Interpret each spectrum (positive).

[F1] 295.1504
abundant (33-100%): [104.108 [C5H14NO+]]
less abundant (8-33%): [86.097 [C5H12N+], 169.985, 236.993]
low abundance (0-8%): [116.072 [C5H10NO2+], 140.067, 148.002, 180.905, 196.878, 243.105]
Call: C11H23N2O7+; most likely C11H22N2O7 as [M+H]+. No structure assigned. Class: Carboxylic acids and derivatives. This scan alone may not settle the call. It comes off at 0.2 min.
Chance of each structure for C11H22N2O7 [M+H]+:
  NCCCC(NCC(=O)C(O)C(O)C(O)CO)C(=O)O: 0.14
  NC(CCCNCC(=O)C(O)C(O)C(O)CO)C(=O)O (in silico): 0.11
  NC(CCCNCC1(O)OCC(O)C(O)C1O)C(=O)O: 0.04
  not listed: 0.71

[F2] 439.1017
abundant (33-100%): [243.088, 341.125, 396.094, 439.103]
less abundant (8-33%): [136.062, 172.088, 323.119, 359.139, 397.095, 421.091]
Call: C17H20N4O8P+; most likely C17H19N4O8P as [M+H]+. No structure assigned. It comes off at 2.4 min.

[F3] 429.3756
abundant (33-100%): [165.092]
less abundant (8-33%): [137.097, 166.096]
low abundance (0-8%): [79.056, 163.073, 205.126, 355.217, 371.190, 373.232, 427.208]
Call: Candidate ion formulas, none certain: C29H49O2+ 0.22. Small ions: 137.097 C9H13O+. It comes off at 7.4 min.

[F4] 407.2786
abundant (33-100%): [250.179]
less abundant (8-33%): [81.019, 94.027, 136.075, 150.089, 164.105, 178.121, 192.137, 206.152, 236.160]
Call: Candidate ion formulas, none certain: C24H39O5+ 0.21. It comes off at 8.4 min.

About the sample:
Organism or sample type: Mus musculus
Mass spectrometer: impact
Run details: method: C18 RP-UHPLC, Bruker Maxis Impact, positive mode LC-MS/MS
Tags: GNPS, Metabolomics, mus musculus
Accession: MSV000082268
